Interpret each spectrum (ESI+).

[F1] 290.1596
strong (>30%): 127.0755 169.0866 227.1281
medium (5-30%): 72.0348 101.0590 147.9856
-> Ion formula C13H24NO6+; adduct and structure open. This scan alone may not settle the call. The spectrum may be mixed. RT 1644 s. Collision energy 30.

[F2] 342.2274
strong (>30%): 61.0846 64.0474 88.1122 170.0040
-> Best ion formula, uncertain: C18H32NO5+. This ion alone may not settle the call. Much of the strong signal is not assigned to this ion. The spectrum may be mixed. RT 1643 s. Collision energy 30.

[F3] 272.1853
strong (>30%): 111.0440 [C6H7O2+] 167.1071 [C10H15O2+] 209.1179 255.1235
medium (5-30%): 237.1868
-> Best ion formula, uncertain: C14H26NO4+. Confidence 0.62. The spectrum may be mixed. RT 1646 s. Collision energy 30.

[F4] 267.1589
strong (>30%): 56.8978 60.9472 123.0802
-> Best ion formula, uncertain: C15H23O4+. The spectrum may be mixed. RT 1644 s. Collision energy 30.

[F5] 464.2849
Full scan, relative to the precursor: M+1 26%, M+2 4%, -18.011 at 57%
strong (>30%): 88.1117 97.0648 [C6H9O+] 99.0435 [C5H7O2+] 115.0756 [C6H11O2+] 389.1775 459.4456
-> Best ion formula, uncertain: C22H42NO9+. This scan alone may not settle the call. Confidence 0.74. RT 1647 s. Collision energy 30.

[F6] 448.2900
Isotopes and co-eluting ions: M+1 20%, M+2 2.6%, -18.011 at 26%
strong (>30%): 88.1116
medium (5-30%): 50.9168 59.0603 97.0646 [C6H9O+] 158.8191 186.9256 242.8034 345.8658
-> Ion formula C22H42NO8+; adduct and structure open. This scan alone may not settle the call. Confidence 0.91. RT 1645 s. Collision energy 30.

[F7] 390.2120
strong (>30%): 59.0605 74.0964 88.1120 92.9617 97.0644 [C6H9O+] 123.0803 [C8H11O+]
-> Best ion formula, uncertain: C18H32NO8+. This scan alone may not settle the call. Confidence 0.80. The spectrum may be mixed. RT 1646 s. Collision energy 30.

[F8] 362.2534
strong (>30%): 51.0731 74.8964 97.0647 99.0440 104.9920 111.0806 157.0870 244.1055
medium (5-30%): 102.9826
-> Best ion formula, uncertain: C18H36NO6+. This scan alone may not settle the call. The spectrum may be mixed. RT 1646 s. Collision energy 30.

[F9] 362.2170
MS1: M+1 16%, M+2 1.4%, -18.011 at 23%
strong (>30%): 74.0962 88.1117 97.0645 [C6H9O+] 99.0437 [C5H7O2+] 101.0594 [C5H9O2+] 104.9919 113.0594 [C6H9O2+] 115.0751 [C6H11O2+] 123.0801 [C8H11O+]
medium (5-30%): 55.0541 [C4H7+] 57.0334 [C3H5O+] 59.0491 [C3H7O+] 71.0489 [C4H7O+] 85.0645 [C5H9O+] 95.0854 [C7H11+] 109.0644 [C7H9O+] 109.1010 [C8H13+] 111.0802 [C7H11O+] 121.1012 [C9H13+] 131.0702 [C6H11O3+] 157.0858 [C8H13O3+] 169.0856 [C9H13O3+]
-> Best ion formula, uncertain: C17H32NO7+. Confidence 0.59. RT 1644 s. Collision energy 30.

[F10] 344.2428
strong (>30%): 70.9908 73.0807 74.0964 [C4H12N+] 88.1120 [C5H14N+]
-> Best ion formula, uncertain: C18H34NO5+. This scan alone may not settle the call. Confidence 0.89. The spectrum may be mixed. RT 1646 s. Collision energy 30.

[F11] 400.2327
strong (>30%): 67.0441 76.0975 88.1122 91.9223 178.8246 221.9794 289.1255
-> Best ion formula, uncertain: C20H34NO7+. This scan alone may not settle the call. Much of the strong signal is not assigned to this ion. The spectrum may be mixed. RT 1646 s. Collision energy 30.

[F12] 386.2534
strong (>30%): 88.1121 [C5H14N+] 97.0644 [C6H9O+]
medium (5-30%): 51.9212 60.0115 77.0315 102.0529 102.1275 [C6H16N+] 169.9457 171.8362
-> Best ion formula, uncertain: C20H36NO6+. Confidence 0.66. The spectrum may be mixed. RT 1644 s. Collision energy 30.

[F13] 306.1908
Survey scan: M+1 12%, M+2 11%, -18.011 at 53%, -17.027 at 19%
strong (>30%): 97.0652 [C6H9O+] 113.0598 [C6H9O2+] 155.1671 201.1622
-> Best ion formula, uncertain: C14H28NO6+. Confidence 0.53. RT 1645 s. Collision energy 30.

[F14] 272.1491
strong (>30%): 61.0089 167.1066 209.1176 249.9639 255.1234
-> Best ion formula, uncertain: C13H22NO5+. The spectrum may be mixed. RT 1644 s. Collision energy 30.

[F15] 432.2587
strong (>30%): 74.0962 [C4H12N+] 88.1120 [C5H14N+] 102.1275 [C6H16N+]
medium (5-30%): 50.0447 59.0603 195.1616
-> Best ion formula, uncertain: C21H38NO8+. This scan alone may not settle the call. Confidence 0.76. The spectrum may be mixed. RT 1644 s. Collision energy 30.

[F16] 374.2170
strong (>30%): 74.0965 [C4H12N+] 88.1119 [C5H14N+] 97.0644 [C6H9O+] 169.0858 [C9H13O3+] 202.7923
-> Best ion formula, uncertain: C18H32NO7+. Confidence 0.72. The spectrum may be mixed. RT 1644 s. Collision energy 30.

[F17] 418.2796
strong (>30%): 74.0967 [C4H12N+] 88.1120 [C5H14N+] 102.1270 [C6H16N+] 264.1474 328.3612
-> Best ion formula, uncertain: C21H40NO7+. This scan alone may not settle the call. Confidence 0.88. The spectrum may be mixed. RT 1645 s. Collision energy 30.

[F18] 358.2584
strong (>30%): 74.0964 [C4H12N+] 88.1121 [C5H14N+] 123.0800 [C8H11O+] 133.0279 [C8H5O2+]
-> Best ion formula, uncertain: C19H36NO5+. This scan alone may not settle the call. Confidence 0.88. The spectrum may be mixed. RT 1646 s. Collision energy 30.

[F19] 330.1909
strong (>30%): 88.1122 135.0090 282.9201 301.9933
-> Best ion formula, uncertain: C16H28NO6+. This scan alone may not settle the call. The spectrum may be mixed. RT 1646 s. Collision energy 30.

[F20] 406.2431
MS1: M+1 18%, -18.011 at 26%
strong (>30%): 59.0602 88.1118 97.0645 [C6H9O+] 99.0439 [C5H7O2+] 113.0598 [C6H9O2+] 115.0751 [C6H11O2+] 123.0803 [C8H11O+] 169.0850 [C9H13O3+]
medium (5-30%): 55.0542 [C4H7+] 57.0335 [C3H5O+] 60.0808 74.0961 95.0854 [C7H11+] 99.0804 [C6H11O+] 101.0592 [C5H9O2+] 102.1277 109.0645 [C7H9O+] 109.1012 [C8H13+] 111.0801 [C7H11O+] 121.1012 [C9H13+] 137.0961 [C9H13O+] 406.2454 [precursor]
-> Best ion formula, uncertain: C19H36NO8+. Confidence 0.76. RT 1645 s. Collision energy 30.

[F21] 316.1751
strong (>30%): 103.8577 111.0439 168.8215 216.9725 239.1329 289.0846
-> Best ion formula, uncertain: C15H26NO6+. This scan alone may not settle the call. Much of the strong signal is not assigned to this ion. The spectrum may be mixed. RT 1645 s. Collision energy 30.

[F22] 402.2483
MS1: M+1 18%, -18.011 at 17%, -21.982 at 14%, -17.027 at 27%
strong (>30%): 86.8853 88.1118 [C5H14N+] 98.9173 102.1277 [C6H16N+]
-> Best ion formula, uncertain: C20H36NO7+. This ion alone may not settle the call. Confidence 0.83. RT 1647 s. Collision energy 30.

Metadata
Source: Caenorhabditis elegans
Mass spectrometer: Thermo Orbitrap ID-X Tribrid
Study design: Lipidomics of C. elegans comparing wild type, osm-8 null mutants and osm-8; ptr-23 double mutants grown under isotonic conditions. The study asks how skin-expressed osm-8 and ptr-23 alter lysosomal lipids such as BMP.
Time: day 1 adult
Material: whole worms (day 1 adults)
Method: positive mode lipidomics, C18
Medium: NGM plates with OP50, 51 mM NaCl
Genotype: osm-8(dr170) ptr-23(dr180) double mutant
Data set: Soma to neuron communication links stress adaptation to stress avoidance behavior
